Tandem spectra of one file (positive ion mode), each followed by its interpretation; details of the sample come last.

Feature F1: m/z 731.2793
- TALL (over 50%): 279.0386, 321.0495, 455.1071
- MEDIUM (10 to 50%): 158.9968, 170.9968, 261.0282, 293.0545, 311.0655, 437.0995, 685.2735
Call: Losses from the precursor: CH2O2 to 685.2735. Ranked ion formulas (unconfirmed): C30H53O16P2+ 0.09. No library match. Elutes at 239 s.

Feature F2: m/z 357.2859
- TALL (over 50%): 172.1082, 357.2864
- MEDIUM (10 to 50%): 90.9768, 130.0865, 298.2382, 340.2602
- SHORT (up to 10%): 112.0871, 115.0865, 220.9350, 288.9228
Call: Tentatively CCCCCCCCCCC(=O)NC(CCCN=C(N)N)C(=O)OC or a related isomer (C18H36N4O3, [M+H]+). Class: Carboxylic acids and derivatives. Elutes at 240 s.
Annotated peaks: m/z 112.0871 C5H10N3+; m/z 115.0865 C5H11N2O+; m/z 130.0865 C6H12NO2+; m/z 172.1082 C7H14N3O2+ (C11H23NO lost); m/z 298.2382 C17H32NO3+ (CH5N3 lost); m/z 340.2602 C18H34N3O3+ (NH3 lost); m/z 357.2864 C18H37N4O3+ (precursor)
Chance of each structure for C18H36N4O3 [M+H]+: CCCCCCCCCCC(=O)NC(CCCN=C(N)N)C(=O)OC, p=0.58; Arg-C12:0, CCCCCCCCCCCC(=O)NC(CCCNC(=N)N)C(=O)O, p=0.10; none of these, p=0.32

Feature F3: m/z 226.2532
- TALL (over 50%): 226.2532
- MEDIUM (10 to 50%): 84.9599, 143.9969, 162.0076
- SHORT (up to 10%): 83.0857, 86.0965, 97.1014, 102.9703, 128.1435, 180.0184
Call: Best ion formula, uncertain: C15H32N+. Elutes at 245 s.

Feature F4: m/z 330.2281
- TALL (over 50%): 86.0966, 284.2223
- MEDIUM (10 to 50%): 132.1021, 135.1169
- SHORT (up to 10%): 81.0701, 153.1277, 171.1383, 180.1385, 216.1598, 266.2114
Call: Best ion formula, uncertain: C17H32NO5+. This scan alone may not settle the call. Elutes at 249 s.
Annotated peaks: m/z 81.0701 C6H9+; m/z 135.1169 C10H15+ (C7H17NO5 lost); m/z 153.1277 C10H17O+ (C7H15NO4 lost); m/z 171.1383 C10H19O2+ (C7H13NO3 lost); m/z 180.1385 C11H18NO+ (C6H14O4 lost); m/z 216.1598 C11H22NO3+ (C6H10O2 lost); m/z 266.2114 C16H28NO2+ (CH2O2 + H2O lost); m/z 284.2223 C16H30NO3+ (CH2O2 lost)

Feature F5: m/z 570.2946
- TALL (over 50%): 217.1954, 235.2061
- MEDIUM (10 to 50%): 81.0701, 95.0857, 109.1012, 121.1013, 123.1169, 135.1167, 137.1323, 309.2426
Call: C25H48NO11S+; most likely C25H44O11S as [M+NH4]+. No structure assigned. Elutes at 254 s.
Annotated peaks: m/z 81.0701 C6H9+; m/z 95.0857 C7H11+; m/z 109.1012 C8H13+; m/z 121.1013 C9H13+; m/z 123.1169 C9H15+; m/z 135.1167 C10H15+; m/z 137.1323 C10H17+; m/z 217.1954 C16H25+; m/z 235.2061 C16H27O+; m/z 309.2426 C19H33O3+

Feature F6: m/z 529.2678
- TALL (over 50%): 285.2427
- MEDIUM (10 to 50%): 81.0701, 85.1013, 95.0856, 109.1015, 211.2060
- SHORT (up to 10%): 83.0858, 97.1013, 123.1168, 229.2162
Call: Likely the lipid SQMG 14:0 (C23H44O11S, [M+H]+). Elutes at 255 s.
Annotated peaks: m/z 81.0701 C6H9+; m/z 83.0858 C6H11+; m/z 85.1013 C6H13+; m/z 95.0856 C7H11+; m/z 97.1013 C7H13+; m/z 109.1015 C8H13+; m/z 123.1168 C9H15+; m/z 211.2060 C14H27O+; m/z 229.2162 C14H29O2+; m/z 285.2427 C17H33O3+

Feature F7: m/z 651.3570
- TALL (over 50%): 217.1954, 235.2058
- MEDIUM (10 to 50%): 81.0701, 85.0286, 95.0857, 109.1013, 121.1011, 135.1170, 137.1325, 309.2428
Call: Best ion formula, uncertain: C31H55O14+. Elutes at 257 s.
Annotated peaks: m/z 81.0701 C6H9+; m/z 85.0286 C4H5O2+; m/z 95.0857 C7H11+; m/z 109.1013 C8H13+; m/z 121.1011 C9H13+; m/z 135.1170 C10H15+; m/z 137.1325 C10H17+; m/z 217.1954 C16H25+; m/z 235.2058 C16H27O+; m/z 309.2428 C19H33O3+

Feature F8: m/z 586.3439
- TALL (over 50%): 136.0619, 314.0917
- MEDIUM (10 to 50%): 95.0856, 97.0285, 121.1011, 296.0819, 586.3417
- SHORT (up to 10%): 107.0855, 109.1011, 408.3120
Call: Small ions: 136.0619 C5H6N5+, 121.1011 C9H13+, 109.1011 C8H13+, 107.0855 C8H11+, 97.0285 C5H5O2+, 95.0856 C7H11+. Formula: undetermined. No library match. Elutes at 260 s.

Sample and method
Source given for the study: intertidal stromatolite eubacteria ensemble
Instrument: Q Exactive
Study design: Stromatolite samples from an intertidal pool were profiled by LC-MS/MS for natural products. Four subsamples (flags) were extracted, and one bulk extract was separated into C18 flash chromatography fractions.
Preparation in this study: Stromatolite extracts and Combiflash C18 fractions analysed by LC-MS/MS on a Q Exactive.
Run details: setting: intertidal pool
Title: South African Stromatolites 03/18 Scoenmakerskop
